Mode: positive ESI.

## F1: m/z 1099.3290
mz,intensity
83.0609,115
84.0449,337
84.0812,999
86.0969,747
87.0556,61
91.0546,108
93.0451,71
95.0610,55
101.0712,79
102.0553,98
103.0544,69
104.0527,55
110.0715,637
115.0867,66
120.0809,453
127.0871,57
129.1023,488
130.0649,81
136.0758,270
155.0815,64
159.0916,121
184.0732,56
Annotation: By mass alone: 159.0916 C10H11N2+, 130.0649 C9H8N+, 127.0871 C6H11N2O+, 120.0809 C8H10N+, 115.0867 C5H11N2O+, 110.0715 C5H8N3+, 103.0544 C8H7+, 102.0553 C4H8NO2+, 101.0712 C4H9N2O+, 95.0610 C5H7N2+, 93.0451 C5H5N2+, 91.0546 C7H7+, 87.0556 C3H7N2O+, 86.0969 C5H12N+, 84.0812 C5H10N+, 84.0449 C4H6NO+, 83.0609 C4H7N2+. Often a marker: 120.0809 (phenylalanine immonium), 110.0715 (histidine immonium), 84.0812 (lysine or pipecolate immonium); isomers are possible. Observed at 5.8 min.

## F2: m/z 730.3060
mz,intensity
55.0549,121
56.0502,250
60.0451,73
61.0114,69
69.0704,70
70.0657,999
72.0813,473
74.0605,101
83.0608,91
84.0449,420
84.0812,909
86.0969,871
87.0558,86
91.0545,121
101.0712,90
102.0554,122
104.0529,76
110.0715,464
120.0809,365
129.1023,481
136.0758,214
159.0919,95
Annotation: Ion formula probably C37H48NO14+. The call may need more than this one scan. Observed at 5.9 min.
Fragment ions: m/z 55.0549 C4H7+; m/z 69.0704 C5H9+; m/z 91.0545 C7H7+

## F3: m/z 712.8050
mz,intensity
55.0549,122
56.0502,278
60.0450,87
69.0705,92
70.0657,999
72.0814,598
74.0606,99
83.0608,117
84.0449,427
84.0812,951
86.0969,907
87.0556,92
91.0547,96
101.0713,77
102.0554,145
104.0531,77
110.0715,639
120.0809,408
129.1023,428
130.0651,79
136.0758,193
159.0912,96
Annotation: By mass alone: 130.0651 C9H8N+, 120.0809 C8H10N+, 110.0715 C5H8N3+, 102.0554 C4H8NO2+, 101.0713 C4H9N2O+, 91.0547 C7H7+, 87.0556 C3H7N2O+, 86.0969 C5H12N+, 84.0812 C5H10N+, 84.0449 C4H6NO+, 83.0608 C4H7N2+, 74.0606 C3H8NO+, 72.0814 C4H10N+, 70.0657 C4H8N+, 69.0705 C5H9+, 60.0450 C2H6NO+, 56.0502 C3H6N+, 55.0549 C4H7+. Often a marker: 120.0809 (phenylalanine immonium), 110.0715 (histidine immonium), 86.0969 (leucine or isoleucine immonium); isomers are possible. Observed at 5.9 min.

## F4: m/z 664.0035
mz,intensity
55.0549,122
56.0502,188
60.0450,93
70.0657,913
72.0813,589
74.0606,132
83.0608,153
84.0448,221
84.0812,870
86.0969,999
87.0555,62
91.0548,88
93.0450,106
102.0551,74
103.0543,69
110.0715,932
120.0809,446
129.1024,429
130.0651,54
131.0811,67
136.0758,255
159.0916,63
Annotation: By mass alone: 159.0916 C10H11N2+, 131.0811 C5H11N2O2+, 130.0651 C9H8N+, 120.0809 C8H10N+, 110.0715 C5H8N3+, 103.0543 C8H7+, 102.0551 C4H8NO2+, 93.0450 C5H5N2+, 91.0548 C7H7+, 87.0555 C3H7N2O+, 86.0969 C5H12N+, 84.0812 C5H10N+, 84.0448 C4H6NO+, 83.0608 C4H7N2+, 74.0606 C3H8NO+, 72.0813 C4H10N+, 70.0657 C4H8N+, 60.0450 C2H6NO+, 56.0502 C3H6N+, 55.0549 C4H7+. Often a marker: 120.0809 (phenylalanine immonium), 110.0715 (histidine immonium), 86.0969 (leucine or isoleucine immonium); isomers are possible. Observed at 5.9 min.

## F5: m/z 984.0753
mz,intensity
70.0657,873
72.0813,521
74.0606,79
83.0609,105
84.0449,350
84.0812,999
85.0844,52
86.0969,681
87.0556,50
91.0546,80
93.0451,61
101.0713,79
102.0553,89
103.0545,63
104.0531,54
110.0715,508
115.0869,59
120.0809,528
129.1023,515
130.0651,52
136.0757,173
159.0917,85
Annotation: By mass alone: 159.0917 C10H11N2+, 130.0651 C9H8N+, 120.0809 C8H10N+, 115.0869 C5H11N2O+, 110.0715 C5H8N3+, 103.0545 C8H7+, 102.0553 C4H8NO2+, 101.0713 C4H9N2O+, 93.0451 C5H5N2+, 91.0546 C7H7+, 87.0556 C3H7N2O+, 86.0969 C5H12N+, 84.0812 C5H10N+, 84.0449 C4H6NO+, 83.0609 C4H7N2+, 74.0606 C3H8NO+, 72.0813 C4H10N+, 70.0657 C4H8N+. Often a marker: 120.0809 (phenylalanine immonium), 110.0715 (histidine immonium), 86.0969 (leucine or isoleucine immonium); isomers are possible. Observed at 6.0 min.

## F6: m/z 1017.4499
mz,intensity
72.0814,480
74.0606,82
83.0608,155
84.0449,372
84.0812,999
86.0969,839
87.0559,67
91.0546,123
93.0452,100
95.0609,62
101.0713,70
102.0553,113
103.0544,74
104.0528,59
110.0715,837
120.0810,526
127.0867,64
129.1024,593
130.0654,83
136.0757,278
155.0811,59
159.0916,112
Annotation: By mass alone: 159.0916 C10H11N2+, 130.0654 C9H8N+, 120.0810 C8H10N+, 110.0715 C5H8N3+, 103.0544 C8H7+, 102.0553 C4H8NO2+, 101.0713 C4H9N2O+, 95.0609 C5H7N2+, 93.0452 C5H5N2+, 91.0546 C7H7+, 87.0559 C3H7N2O+, 86.0969 C5H12N+, 84.0812 C5H10N+, 84.0449 C4H6NO+, 83.0608 C4H7N2+, 74.0606 C3H8NO+, 72.0814 C4H10N+. Often a marker: 120.0810 (phenylalanine immonium), 110.0715 (histidine immonium), 86.0969 (leucine or isoleucine immonium); isomers are possible. Observed at 6.0 min.

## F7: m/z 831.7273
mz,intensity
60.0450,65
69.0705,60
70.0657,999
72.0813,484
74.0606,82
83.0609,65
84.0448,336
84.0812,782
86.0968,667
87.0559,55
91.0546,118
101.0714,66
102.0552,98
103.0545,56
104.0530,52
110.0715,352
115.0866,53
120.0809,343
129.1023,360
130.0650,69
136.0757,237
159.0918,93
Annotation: By mass alone: 159.0918 C10H11N2+, 130.0650 C9H8N+, 120.0809 C8H10N+, 115.0866 C5H11N2O+, 110.0715 C5H8N3+, 103.0545 C8H7+, 102.0552 C4H8NO2+, 101.0714 C4H9N2O+, 91.0546 C7H7+, 87.0559 C3H7N2O+, 86.0968 C5H12N+, 84.0812 C5H10N+, 84.0448 C4H6NO+, 83.0609 C4H7N2+, 74.0606 C3H8NO+, 72.0813 C4H10N+, 70.0657 C4H8N+, 69.0705 C5H9+, 60.0450 C2H6NO+. Often a marker: 120.0809 (phenylalanine immonium), 110.0715 (histidine immonium), 84.0812 (lysine or pipecolate immonium); isomers are possible. Observed at 6.0 min.

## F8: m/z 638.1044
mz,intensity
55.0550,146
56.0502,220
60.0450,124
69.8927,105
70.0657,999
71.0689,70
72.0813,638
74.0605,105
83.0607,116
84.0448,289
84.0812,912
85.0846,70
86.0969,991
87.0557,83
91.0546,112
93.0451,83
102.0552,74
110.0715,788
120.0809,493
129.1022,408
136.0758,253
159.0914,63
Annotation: By mass alone: 159.0914 C10H11N2+, 120.0809 C8H10N+, 110.0715 C5H8N3+, 102.0552 C4H8NO2+, 93.0451 C5H5N2+, 91.0546 C7H7+, 87.0557 C3H7N2O+, 86.0969 C5H12N+, 84.0812 C5H10N+, 84.0448 C4H6NO+, 83.0607 C4H7N2+, 74.0605 C3H8NO+, 72.0813 C4H10N+, 70.0657 C4H8N+, 60.0450 C2H6NO+, 56.0502 C3H6N+, 55.0550 C4H7+. Often a marker: 120.0809 (phenylalanine immonium), 110.0715 (histidine immonium), 86.0969 (leucine or isoleucine immonium); isomers are possible. Observed at 6.0 min.

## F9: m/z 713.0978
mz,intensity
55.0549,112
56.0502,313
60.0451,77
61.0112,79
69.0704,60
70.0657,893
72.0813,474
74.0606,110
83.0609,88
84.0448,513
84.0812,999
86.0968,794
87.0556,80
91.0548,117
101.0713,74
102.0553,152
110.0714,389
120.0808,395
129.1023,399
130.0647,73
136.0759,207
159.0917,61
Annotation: By mass alone: 159.0917 C10H11N2+, 130.0647 C9H8N+, 120.0808 C8H10N+, 110.0714 C5H8N3+, 102.0553 C4H8NO2+, 101.0713 C4H9N2O+, 91.0548 C7H7+, 87.0556 C3H7N2O+, 86.0968 C5H12N+, 84.0812 C5H10N+, 84.0448 C4H6NO+, 83.0609 C4H7N2+, 74.0606 C3H8NO+, 72.0813 C4H10N+, 70.0657 C4H8N+, 69.0704 C5H9+, 60.0451 C2H6NO+, 56.0502 C3H6N+, 55.0549 C4H7+. Often a marker: 120.0808 (phenylalanine immonium), 110.0714 (histidine immonium), 86.0968 (leucine or isoleucine immonium); isomers are possible. Observed at 6.0 min.

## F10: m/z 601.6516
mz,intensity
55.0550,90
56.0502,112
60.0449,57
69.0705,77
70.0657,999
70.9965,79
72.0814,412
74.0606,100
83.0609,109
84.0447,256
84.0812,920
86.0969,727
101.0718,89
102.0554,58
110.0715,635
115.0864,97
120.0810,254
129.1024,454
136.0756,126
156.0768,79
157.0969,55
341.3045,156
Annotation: By mass alone: 156.0768 C6H10N3O2+, 120.0810 C8H10N+, 115.0864 C5H11N2O+, 110.0715 C5H8N3+, 102.0554 C4H8NO2+, 101.0718 C4H9N2O+, 86.0969 C5H12N+, 84.0812 C5H10N+, 84.0447 C4H6NO+, 83.0609 C4H7N2+, 74.0606 C3H8NO+, 72.0814 C4H10N+, 70.0657 C4H8N+, 69.0705 C5H9+, 60.0449 C2H6NO+, 56.0502 C3H6N+, 55.0550 C4H7+. Often a marker: 120.0810 (phenylalanine immonium), 110.0715 (histidine immonium), 86.0969 (leucine or isoleucine immonium); isomers are possible. Observed at 6.0 min.

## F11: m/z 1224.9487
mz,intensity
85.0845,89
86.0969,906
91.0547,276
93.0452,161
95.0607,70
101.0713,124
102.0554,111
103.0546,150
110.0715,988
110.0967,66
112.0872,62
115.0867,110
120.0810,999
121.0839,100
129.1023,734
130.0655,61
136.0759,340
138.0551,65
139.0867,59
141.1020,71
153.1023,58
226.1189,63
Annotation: By mass alone: 130.0655 C9H8N+, 120.0810 C8H10N+, 115.0867 C5H11N2O+, 112.0872 C5H10N3+, 110.0967 C7H12N+, 110.0715 C5H8N3+, 103.0546 C8H7+, 102.0554 C4H8NO2+, 101.0713 C4H9N2O+, 95.0607 C5H7N2+, 93.0452 C5H5N2+, 91.0547 C7H7+, 86.0969 C5H12N+. Often a marker: 120.0810 (phenylalanine immonium), 110.0715 (histidine immonium), 91.0547 (benzyl or tropylium); isomers are possible. Observed at 6.0 min.

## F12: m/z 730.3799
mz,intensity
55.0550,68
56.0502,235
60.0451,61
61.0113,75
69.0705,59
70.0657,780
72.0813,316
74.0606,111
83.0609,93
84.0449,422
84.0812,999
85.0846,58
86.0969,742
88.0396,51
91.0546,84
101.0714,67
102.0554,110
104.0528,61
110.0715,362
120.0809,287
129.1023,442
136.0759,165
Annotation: By mass alone: 120.0809 C8H10N+, 110.0715 C5H8N3+, 102.0554 C4H8NO2+, 101.0714 C4H9N2O+, 91.0546 C7H7+, 88.0396 C3H6NO2+, 86.0969 C5H12N+, 84.0812 C5H10N+, 84.0449 C4H6NO+, 83.0609 C4H7N2+, 74.0606 C3H8NO+, 72.0813 C4H10N+, 70.0657 C4H8N+, 69.0705 C5H9+, 60.0451 C2H6NO+, 56.0502 C3H6N+, 55.0550 C4H7+. Often a marker: 120.0809 (phenylalanine immonium), 110.0715 (histidine immonium), 86.0969 (leucine or isoleucine immonium); isomers are possible. Observed at 6.1 min.

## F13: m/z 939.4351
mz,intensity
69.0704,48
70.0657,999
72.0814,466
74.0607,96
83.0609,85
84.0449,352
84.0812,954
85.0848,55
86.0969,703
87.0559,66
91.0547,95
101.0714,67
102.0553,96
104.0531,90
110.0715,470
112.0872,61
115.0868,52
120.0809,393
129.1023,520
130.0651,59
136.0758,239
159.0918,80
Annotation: By mass alone: 159.0918 C10H11N2+, 130.0651 C9H8N+, 120.0809 C8H10N+, 115.0868 C5H11N2O+, 112.0872 C5H10N3+, 110.0715 C5H8N3+, 102.0553 C4H8NO2+, 101.0714 C4H9N2O+, 91.0547 C7H7+, 87.0559 C3H7N2O+, 86.0969 C5H12N+, 84.0812 C5H10N+, 84.0449 C4H6NO+, 83.0609 C4H7N2+, 74.0607 C3H8NO+, 72.0814 C4H10N+, 70.0657 C4H8N+. Often a marker: 120.0809 (phenylalanine immonium), 110.0715 (histidine immonium), 86.0969 (leucine or isoleucine immonium); isomers are possible. Observed at 6.1 min.

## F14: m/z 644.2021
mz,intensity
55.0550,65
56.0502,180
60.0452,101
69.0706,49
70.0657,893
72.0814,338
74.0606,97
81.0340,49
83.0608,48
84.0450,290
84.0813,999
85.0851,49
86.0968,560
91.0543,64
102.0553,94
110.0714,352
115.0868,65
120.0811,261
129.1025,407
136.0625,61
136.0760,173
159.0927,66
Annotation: By mass alone: 159.0927 C10H11N2+, 136.0760 C8H10NO+, 129.1025 C6H13N2O+, 120.0811 C8H10N+, 115.0868 C5H11N2O+, 110.0714 C5H8N3+, 102.0553 C4H8NO2+, 91.0543 C7H7+, 86.0968 C5H12N+, 84.0813 C5H10N+, 84.0450 C4H6NO+, 74.0606 C3H8NO+, 72.0814 C4H10N+, 70.0657 C4H8N+, 60.0452 C2H6NO+, 56.0502 C3H6N+, 55.0550 C4H7+. Often a marker: 136.0760 (tyrosine immonium), 120.0811 (phenylalanine immonium), 110.0714 (histidine immonium); isomers are possible. Observed at 6.1 min.

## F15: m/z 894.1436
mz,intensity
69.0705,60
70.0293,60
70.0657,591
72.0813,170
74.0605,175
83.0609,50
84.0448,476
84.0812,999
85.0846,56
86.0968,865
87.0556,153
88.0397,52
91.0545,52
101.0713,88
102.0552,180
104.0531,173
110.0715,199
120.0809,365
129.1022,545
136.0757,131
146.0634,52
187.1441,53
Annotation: By mass alone: 120.0809 C8H10N+, 110.0715 C5H8N3+, 102.0552 C4H8NO2+, 101.0713 C4H9N2O+, 91.0545 C7H7+, 88.0397 C3H6NO2+, 87.0556 C3H7N2O+, 86.0968 C5H12N+, 84.0812 C5H10N+, 84.0448 C4H6NO+, 74.0605 C3H8NO+, 72.0813 C4H10N+, 70.0657 C4H8N+, 70.0293 C3H4NO+, 69.0705 C5H9+. Often a marker: 120.0809 (phenylalanine immonium), 110.0715 (histidine immonium), 86.0968 (leucine or isoleucine immonium); isomers are possible. Observed at 6.1 min.

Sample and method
Organism or sample type: Golden Syrian hamster
Acquired on: Q Exactive Plus
Sample metadata: material: liver; health: infected with Leishmania donovani; method: C8 column, positive mode, Q Exactive Plus; treatment: no antibiotics
Dataset: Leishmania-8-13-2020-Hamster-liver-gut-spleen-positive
